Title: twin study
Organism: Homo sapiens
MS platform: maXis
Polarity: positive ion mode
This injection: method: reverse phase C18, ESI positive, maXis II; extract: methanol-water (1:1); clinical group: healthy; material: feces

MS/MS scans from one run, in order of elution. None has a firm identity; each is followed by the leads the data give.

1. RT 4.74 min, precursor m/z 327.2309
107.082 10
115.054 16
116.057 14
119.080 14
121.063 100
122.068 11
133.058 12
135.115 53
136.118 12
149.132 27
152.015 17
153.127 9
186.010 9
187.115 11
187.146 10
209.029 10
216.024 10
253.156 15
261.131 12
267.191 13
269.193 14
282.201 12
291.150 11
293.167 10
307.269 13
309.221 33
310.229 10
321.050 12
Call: Mass differences fit H2O to 309.221. Likely formula C22H30O2 ([M+H]+, ion C22H31O2+). (p = 0.82).
Chance of each structure for C22H30O2 [M+H]+: CCC(=O)C1CCC2C3CCC4=CC(=O)C=CC4(C)C3CCC12C (0.18); C=CCC1CC2=CC(=O)C=CC2(C)C2CCC3(C)C(O)CCC3C12 (0.11); CC(C=O)C1CCC2C3CCC4=CC(=O)C=CC4(C)C3CCC12C (0.11); C=C(CO)C1CCC2C3CCC4=CC(=O)C=CC4(C)C3CCC12C (0.04); something else (0.56)

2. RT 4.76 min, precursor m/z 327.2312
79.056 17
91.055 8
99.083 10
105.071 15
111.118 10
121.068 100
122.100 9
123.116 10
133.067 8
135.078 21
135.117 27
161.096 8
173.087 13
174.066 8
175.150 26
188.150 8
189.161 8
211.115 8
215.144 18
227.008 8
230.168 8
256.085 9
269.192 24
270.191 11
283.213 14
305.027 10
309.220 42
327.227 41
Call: Mass differences fit H2O to 309.220. Likely formula C22H30O2 ([M+H]+, ion C22H31O2+).

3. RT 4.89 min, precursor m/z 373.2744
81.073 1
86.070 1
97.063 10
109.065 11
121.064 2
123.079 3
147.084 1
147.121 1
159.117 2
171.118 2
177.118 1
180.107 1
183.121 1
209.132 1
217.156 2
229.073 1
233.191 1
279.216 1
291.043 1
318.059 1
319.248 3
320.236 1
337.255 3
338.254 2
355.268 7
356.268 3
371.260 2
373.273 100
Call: Tentative composition C24H37O3+. (p = 0.83)

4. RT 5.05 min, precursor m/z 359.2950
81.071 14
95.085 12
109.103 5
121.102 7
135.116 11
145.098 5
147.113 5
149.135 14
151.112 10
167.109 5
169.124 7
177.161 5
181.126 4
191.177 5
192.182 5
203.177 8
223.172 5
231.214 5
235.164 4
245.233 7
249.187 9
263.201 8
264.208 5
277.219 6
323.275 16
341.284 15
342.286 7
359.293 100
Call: Mass differences fit H2O to 341.284. Tentative composition C24H39O2+. A better scan would help confirm this.

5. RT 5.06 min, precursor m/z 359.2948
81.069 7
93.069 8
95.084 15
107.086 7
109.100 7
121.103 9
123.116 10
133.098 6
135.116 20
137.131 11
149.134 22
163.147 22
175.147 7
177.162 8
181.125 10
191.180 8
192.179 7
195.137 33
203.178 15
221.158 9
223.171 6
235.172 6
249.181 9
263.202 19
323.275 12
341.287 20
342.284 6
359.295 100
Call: The ion is C24H39O2+. A better scan would help confirm this.

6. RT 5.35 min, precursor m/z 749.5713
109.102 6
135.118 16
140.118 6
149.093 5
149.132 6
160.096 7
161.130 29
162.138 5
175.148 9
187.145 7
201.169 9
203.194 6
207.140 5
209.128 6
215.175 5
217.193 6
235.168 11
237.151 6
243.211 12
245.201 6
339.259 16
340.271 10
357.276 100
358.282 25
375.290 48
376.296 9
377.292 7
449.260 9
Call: Assigned ions: 375.290 C24H39O3+, 357.276 C24H37O2+, 243.211 C18H27+. Tentative composition C48H77O6+. (p = 0.59)

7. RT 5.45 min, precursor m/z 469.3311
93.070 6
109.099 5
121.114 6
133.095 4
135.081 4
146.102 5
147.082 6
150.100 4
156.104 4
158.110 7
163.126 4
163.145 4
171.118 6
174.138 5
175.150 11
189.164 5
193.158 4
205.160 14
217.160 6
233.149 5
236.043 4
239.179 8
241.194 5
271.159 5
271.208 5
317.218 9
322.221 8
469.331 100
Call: Tentative composition C30H45O4+. A better scan would help confirm this.

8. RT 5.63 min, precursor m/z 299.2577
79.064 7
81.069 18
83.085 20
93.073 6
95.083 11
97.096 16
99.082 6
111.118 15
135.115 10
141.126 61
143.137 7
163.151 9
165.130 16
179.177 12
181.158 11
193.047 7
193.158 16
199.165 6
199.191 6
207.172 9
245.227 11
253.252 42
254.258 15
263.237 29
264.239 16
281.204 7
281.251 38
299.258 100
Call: Mass differences fit 2 H2O to 263.237, CH2O2 to 253.252. The ion is C18H35O3+. A better scan would help confirm this.

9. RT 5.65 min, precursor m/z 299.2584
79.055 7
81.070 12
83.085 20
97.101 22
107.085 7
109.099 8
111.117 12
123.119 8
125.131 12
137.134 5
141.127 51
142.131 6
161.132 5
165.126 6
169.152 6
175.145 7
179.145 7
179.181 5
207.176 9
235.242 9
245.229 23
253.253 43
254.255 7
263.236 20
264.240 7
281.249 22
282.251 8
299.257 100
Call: Mass differences fit 2 H2O to 263.236, CH2O2 to 253.253, CH2O2 + H2O to 235.242. Fragments: 263.236 C18H31O+, 253.253 C17H33O+, 141.127 C9H17O+, 97.101 C7H13+. Likely formula C18H34O3 ([M+H]+, ion C18H35O3+). (p = 0.87).
Chance of each structure for C18H34O3 [M+H]+: 10-Oxooctadecanoic acid, CCCCCCCCC(=O)CCCCCCCCC(=O)O (0.26); FA 18:1+1O, CCCCCCCCC1OC1CCCCCCCC(=O)O (0.05); something else (0.69)

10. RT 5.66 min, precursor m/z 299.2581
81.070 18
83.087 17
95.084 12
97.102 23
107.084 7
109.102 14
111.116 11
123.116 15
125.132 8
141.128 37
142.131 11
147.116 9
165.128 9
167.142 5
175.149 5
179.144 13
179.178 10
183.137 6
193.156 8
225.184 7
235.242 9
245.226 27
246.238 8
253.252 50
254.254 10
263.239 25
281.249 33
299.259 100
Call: Mass differences fit CH2O2 to 253.252, 3 H2O to 245.226, CH2O2 + H2O to 235.242. Peaks explained: 253.252 C17H33O+, 245.226 C18H29+, 141.128 C9H17O+, 97.102 C7H13+. Likely formula C18H34O3 ([M+H]+, ion C18H35O3+). (p = 0.86).
Chance of each structure for C18H34O3 [M+H]+: 10-Oxooctadecanoic acid, CCCCCCCCC(=O)CCCCCCCCC(=O)O (0.26); FA 18:1+1O, CCCCCCCCC1OC1CCCCCCCC(=O)O (0.05); something else (0.69)

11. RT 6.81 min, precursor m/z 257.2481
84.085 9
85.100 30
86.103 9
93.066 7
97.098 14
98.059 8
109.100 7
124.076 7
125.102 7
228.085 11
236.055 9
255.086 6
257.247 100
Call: Tentative composition C16H33O2+.

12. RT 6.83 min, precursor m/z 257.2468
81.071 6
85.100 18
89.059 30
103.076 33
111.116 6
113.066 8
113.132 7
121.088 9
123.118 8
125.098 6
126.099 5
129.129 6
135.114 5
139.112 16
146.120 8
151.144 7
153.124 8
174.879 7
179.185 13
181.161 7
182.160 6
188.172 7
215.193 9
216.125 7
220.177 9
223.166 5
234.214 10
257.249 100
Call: Small ions: 113.132 C8H17+, 103.076 C5H11O2+, 89.059 C4H9O2+. No confident formula. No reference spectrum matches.

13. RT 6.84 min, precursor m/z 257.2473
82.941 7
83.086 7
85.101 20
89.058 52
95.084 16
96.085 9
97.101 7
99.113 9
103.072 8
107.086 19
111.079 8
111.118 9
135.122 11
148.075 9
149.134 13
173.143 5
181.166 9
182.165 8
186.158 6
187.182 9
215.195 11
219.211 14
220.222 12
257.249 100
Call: Small ions: 89.058 C4H9O2+, 85.101 C6H13+, 83.086 C6H11+. No confident formula. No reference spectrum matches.

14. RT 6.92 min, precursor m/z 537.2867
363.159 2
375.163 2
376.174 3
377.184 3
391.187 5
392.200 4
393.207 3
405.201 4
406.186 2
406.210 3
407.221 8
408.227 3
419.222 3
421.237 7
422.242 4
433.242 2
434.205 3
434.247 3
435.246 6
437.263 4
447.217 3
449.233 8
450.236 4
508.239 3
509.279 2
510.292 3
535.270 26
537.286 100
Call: Assigned ions: 449.233 C29H29N4O+, 421.237 C28H29N4+, 407.221 C27H27N4+, 392.200 C28H26NO+. Likely formula C33H36N4O3 ([M+H]+, ion C33H37N4O3+). (p = 0.89)

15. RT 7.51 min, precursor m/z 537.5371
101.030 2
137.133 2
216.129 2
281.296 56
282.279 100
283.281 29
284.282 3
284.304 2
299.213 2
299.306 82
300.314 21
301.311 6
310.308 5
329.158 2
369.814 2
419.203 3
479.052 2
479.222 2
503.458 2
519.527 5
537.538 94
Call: Ranked ion formulas (unconfirmed): C34H69N2O2+ (score 0.47, explains 59%). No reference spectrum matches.

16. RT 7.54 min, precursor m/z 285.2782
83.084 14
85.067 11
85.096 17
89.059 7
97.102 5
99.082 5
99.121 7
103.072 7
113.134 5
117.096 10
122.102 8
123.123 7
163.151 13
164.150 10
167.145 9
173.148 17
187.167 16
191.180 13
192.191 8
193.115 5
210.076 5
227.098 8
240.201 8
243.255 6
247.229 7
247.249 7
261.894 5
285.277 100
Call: Tentative composition C18H37O2+.

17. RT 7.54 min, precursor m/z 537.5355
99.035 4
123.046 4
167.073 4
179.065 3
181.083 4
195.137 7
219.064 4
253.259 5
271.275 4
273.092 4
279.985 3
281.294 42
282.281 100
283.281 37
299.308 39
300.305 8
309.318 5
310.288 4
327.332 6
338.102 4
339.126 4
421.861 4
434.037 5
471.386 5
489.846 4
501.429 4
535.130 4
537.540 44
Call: The ion is C34H69N2O2+. A better scan would help confirm this.

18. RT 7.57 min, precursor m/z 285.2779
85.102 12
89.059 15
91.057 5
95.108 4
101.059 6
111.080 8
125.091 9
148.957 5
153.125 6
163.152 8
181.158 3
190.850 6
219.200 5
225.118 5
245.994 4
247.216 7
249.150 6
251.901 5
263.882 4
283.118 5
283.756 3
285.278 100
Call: Likely formula C18H36O2 ([M+H]+, ion C18H37O2+).

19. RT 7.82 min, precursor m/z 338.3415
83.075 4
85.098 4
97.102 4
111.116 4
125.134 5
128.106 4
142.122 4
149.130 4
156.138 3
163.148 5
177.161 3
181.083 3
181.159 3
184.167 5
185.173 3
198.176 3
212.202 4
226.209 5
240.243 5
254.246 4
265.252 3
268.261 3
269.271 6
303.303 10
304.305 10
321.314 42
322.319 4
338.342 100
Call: Mass differences fit NH3 to 321.314, H2O + NH3 to 303.303. A weak lead: FA 22:1 amide, C22H43NO, [M+H]+. (p = 0.66)
